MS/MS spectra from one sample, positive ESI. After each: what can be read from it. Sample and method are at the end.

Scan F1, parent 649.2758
(70.0654,144) "C4H8N+"
(86.0964,168) "C5H12N+"
(137.0597,90) "C8H9O2+"
(145.0280,90) "C9H5O2+"
(167.0703,411) "C9H11O3+"
(177.0544,417) "C10H9O3+"
(201.0546,779) "C12H9O3+"
(202.0580,92)
(213.0547,332) "C13H9O3+"
(231.0653,285) "C13H11O4+"
(303.0647,357) "C19H11O4+"
(320.0671,122) "C19H12O5+•"
(335.0912,807) "C20H15O5+"
(336.0941,177)
(355.1180,181) "C20H19O6+"
(367.1182,1000) "C21H19O6+"
(368.1213,170)
(385.1278,118) "C21H21O7+"
Interpretation: Likely formula C35H40N2O10 ([M+H]+, ion C35H41N2O10+). RT = 210 s.
Chance of each structure for C35H40N2O10 [M+H]+: COc1cc(C=CC(=O)NCCCCNC(=O)C=Cc2cc(OC)c3c(c2)C(CO)C(c2cc(OC)c(O)c(OC)c2)O3)ccc1O (in silico) (10%) | something else (90%)

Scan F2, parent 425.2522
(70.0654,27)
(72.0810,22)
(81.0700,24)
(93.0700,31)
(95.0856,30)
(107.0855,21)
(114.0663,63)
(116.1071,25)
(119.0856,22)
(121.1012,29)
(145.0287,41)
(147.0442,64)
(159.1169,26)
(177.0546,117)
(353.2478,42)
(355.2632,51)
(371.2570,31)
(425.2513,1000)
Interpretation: Low-mass fragments fit 159.1169 C12H15+, 119.0856 C9H11+, 107.0855 C8H11+, 95.0856 C7H11+, 93.0700 C7H9+, 81.0700 C6H9+, 72.0810 C4H10N+, 70.0654 C4H8N+. Often a marker: 70.0654 (proline immonium); isomers are possible. No formula scored well. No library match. RT = 210 s

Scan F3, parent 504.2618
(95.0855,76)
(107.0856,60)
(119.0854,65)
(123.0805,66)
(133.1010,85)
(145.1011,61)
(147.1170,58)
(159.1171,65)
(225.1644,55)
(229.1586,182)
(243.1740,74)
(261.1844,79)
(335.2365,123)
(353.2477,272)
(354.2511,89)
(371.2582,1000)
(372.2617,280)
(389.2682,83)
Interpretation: The ion is C24H42NO8S+. RT = 211 s

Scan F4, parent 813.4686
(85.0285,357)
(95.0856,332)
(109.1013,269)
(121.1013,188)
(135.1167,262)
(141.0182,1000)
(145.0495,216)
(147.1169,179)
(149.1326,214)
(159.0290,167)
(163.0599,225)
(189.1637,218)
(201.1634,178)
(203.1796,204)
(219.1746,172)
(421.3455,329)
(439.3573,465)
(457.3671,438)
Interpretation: Low-mass fragments fit 149.1326 C11H17+, 147.1169 C11H15+, 135.1167 C10H15+, 109.1013 C8H13+, 95.0856 C7H11+, 85.0285 C4H5O2+. No formula scored well. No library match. RT = 211 s

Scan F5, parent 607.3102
(72.0810,50) "C4H10N+"
(85.0285,103) "C4H5O2+"
(86.0966,167) "C5H12N+"
(95.0856,134) "C7H11+"
(107.0854,53) "C8H11+"
(109.0283,144) "C6H5O2+"
(109.1013,124) "C8H13+"
(121.1014,53)
(124.0760,87) "C7H10NO+"
(127.0388,108) "C6H7O3+"
(141.0185,262) "C6H5O4+"
(180.1017,1000) "C10H14NO2+"
(181.1052,109)
(301.1544,203) "C17H21N2O3+"
(303.1697,288) "C17H23N2O3+"
(304.1736,90)
(410.1351,54) "C21H20N3O6+"
(420.7327,56)
Interpretation: Likely formula C33H42N4O7 ([M+H]+, ion C33H43N4O7+). Likely class: Tetrapyrroles and derivatives. This scan alone may not settle the call. RT = 211 s

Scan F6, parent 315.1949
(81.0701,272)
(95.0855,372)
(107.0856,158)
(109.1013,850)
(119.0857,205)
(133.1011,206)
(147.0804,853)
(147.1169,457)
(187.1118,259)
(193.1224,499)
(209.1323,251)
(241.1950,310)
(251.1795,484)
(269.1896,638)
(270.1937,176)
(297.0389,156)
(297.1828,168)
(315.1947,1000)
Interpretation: Mass differences fit CH2O2 to 269.1896, CH2O2 + H2O to 251.1795, C2H2O3 to 241.1950. Low-mass fragments fit 147.1169 C11H15+, 133.1011 C10H13+, 119.0857 C9H11+, 109.1013 C8H13+, 107.0856 C8H11+, 95.0855 C7H11+, 81.0701 C6H9+. No formula scored well. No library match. RT = 213 s

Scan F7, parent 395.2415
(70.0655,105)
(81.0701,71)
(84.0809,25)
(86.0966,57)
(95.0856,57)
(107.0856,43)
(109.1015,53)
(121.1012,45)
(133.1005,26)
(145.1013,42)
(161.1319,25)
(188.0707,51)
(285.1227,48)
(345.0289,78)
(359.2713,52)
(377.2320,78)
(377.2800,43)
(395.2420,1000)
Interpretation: Mass differences fit H2O to 377.2320. Low-mass fragments fit 161.1319 C12H17+, 145.1013 C11H13+, 133.1005 C10H13+, 109.1015 C8H13+, 107.0856 C8H11+, 95.0856 C7H11+, 86.0966 C5H12N+, 84.0809 C5H10N+, 81.0701 C6H9+, 70.0655 C4H8N+. Often a marker: 86.0966 (leucine or isoleucine immonium), 84.0809 (lysine or pipecolate immonium), 70.0655 (proline immonium); isomers are possible. No formula scored well. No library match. RT = 214 s

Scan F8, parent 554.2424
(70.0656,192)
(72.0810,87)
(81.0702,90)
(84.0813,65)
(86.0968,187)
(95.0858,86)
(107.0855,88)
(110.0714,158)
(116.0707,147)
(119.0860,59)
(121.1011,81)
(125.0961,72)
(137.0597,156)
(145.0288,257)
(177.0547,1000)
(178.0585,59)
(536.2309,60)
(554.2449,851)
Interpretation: Low-mass fragments fit 119.0860 C9H11+, 116.0707 C5H10NO2+, 107.0855 C8H11+, 95.0858 C7H11+, 86.0968 C5H12N+, 84.0813 C5H10N+, 81.0702 C6H9+, 72.0810 C4H10N+, 70.0656 C4H8N+. Often a marker: 86.0968 (leucine or isoleucine immonium), 70.0656 (proline immonium); isomers are possible. No formula scored well. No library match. RT = 214 s

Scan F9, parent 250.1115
(69.0702,125) "C5H9+"
(134.0458,35)
(182.0495,1000) "C6H8N5S+"
(183.0530,65)
(194.0495,164) "C7H8N5S+"
(203.1431,52)
(204.1368,23)
(250.1118,502) "C11H16N5S+ (precursor)"
Interpretation: Tentatively N-(3-methylbut-2-enyl)-2-methylsulfanyl-7H-purin-6-amine, CSc1nc(NCC=C(C)C)c2[nH]cnc2n1 (C11H15N5S, [M+H]+). Likely class: Imidazopyrimidines. RT = 216 s.
Chance of each structure for C11H15N5S [M+H]+: N-(3-methylbut-2-enyl)-2-methylsulfanyl-7H-purin-6-amine, CSc1nc(NCC=C(C)C)c2[nH]cnc2n1 (67%) | something else (33%)

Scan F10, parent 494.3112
(67.0546,189) "C5H7+"
(81.0701,298) "C6H9+"
(93.0700,169) "C7H9+"
(95.0858,171) "C7H11+"
(136.0755,311) "C8H10NO+"
(151.1121,235) "C10H15O+"
(165.0544,238) "C9H9O3+"
(182.0806,315) "C9H12NO3+"
(245.1541,295) "C16H21O2+"
(258.1844,183) "C17H24NO+"
(277.2153,267) "C18H29O2+"
(287.1633,390) "C18H23O3+"
(304.1895,247) "C18H26NO3+"
(312.1952,1000) "C17H28O5+•"
(313.1798,254)
(330.2058,635) "C20H28NO3+"
(376.2124,544) "C21H30NO5+"
(412.2826,186)
Interpretation: Likely formula C27H43NO7 ([M+H]+, ion C27H44NO7+). This scan alone may not settle the call. RT = 216 s

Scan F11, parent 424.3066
(81.0700,67) "C6H9+"
(95.0856,85) "C7H11+"
(107.0855,67) "C8H11+"
(109.1011,58) "C8H13+"
(119.0853,52) "C9H11+"
(121.1009,58)
(145.1009,62) "C11H13+"
(147.1169,49) "C11H15+"
(157.1012,51) "C12H13+"
(159.1168,80) "C12H15+"
(245.1522,48)
(259.1685,47)
(335.2374,135) "C24H31O+"
(353.2475,448) "C24H33O2+"
(354.2510,97)
(371.2581,1000) "C24H35O3+"
(372.2614,283)
(389.2698,112) "C24H37O4+"
Interpretation: [M+NH4]+ of C24H38O5; a weak lead is CC(CCC(=O)O)C1CCC2C3C(=O)C(O)C4CC(O)CCC4(C)C3CCC12C or something close to it. Likely class: Steroids and steroid derivatives. This scan alone may not settle the call. RT = 217 s.
Chance of each structure for C24H38O5 [M+NH4]+: CC(CCC(=O)O)C1CCC2C3C(=O)C(O)C4CC(O)CCC4(C)C3CCC12C (13%) | something else (87%)

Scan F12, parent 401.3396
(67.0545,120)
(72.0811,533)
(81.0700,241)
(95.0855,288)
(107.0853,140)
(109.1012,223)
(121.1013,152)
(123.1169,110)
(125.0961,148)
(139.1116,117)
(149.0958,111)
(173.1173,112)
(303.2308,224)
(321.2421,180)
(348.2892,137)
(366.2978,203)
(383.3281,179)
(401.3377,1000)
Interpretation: Mass differences fit H2O to 383.3281. Low-mass fragments fit 123.1169 C9H15+, 109.1012 C8H13+, 107.0853 C8H11+, 95.0855 C7H11+, 81.0700 C6H9+, 72.0811 C4H10N+, 67.0545 C5H7+. Tentative formulas, best first: C22H45N2O4+ (80% of fragment height). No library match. RT = 218 s

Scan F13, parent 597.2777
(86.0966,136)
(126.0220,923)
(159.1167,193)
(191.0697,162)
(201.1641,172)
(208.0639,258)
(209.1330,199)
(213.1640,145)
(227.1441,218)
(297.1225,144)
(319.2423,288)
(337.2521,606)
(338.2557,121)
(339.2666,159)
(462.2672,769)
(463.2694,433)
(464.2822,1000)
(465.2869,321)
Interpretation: Low-mass fragments fit 159.1167 C12H15+, 86.0966 C5H12N+. No formula scored well. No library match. RT = 219 s

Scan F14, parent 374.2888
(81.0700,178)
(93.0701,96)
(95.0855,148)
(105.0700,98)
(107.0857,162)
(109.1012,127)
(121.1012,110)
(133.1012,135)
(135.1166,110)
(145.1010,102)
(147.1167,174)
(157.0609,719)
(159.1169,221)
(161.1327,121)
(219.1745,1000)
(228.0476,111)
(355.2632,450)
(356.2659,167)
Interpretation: Best ion formula, uncertain: C20H40NO5+. This scan alone may not settle the call. Some main peaks are unassigned, so the spectrum may be mixed. RT = 219 s

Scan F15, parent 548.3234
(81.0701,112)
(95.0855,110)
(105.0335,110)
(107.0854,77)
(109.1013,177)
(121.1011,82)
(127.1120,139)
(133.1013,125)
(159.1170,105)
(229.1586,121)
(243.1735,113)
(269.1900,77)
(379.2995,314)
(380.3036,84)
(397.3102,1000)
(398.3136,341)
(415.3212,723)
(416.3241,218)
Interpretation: Likely formula C27H46O8S ([M+NH4]+, ion C27H50NO8S+). RT = 220 s

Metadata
Source: Mus musculus
MS platform: Q Exactive
Study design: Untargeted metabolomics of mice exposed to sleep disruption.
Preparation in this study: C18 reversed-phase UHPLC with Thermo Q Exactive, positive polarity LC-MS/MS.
This injection: strain: C57BL/6N; method: C18 reversed-phase UHPLC, positive mode, Q Exactive; treatment: sleep disruption (group not specified)
Study: ONR MouseStudy
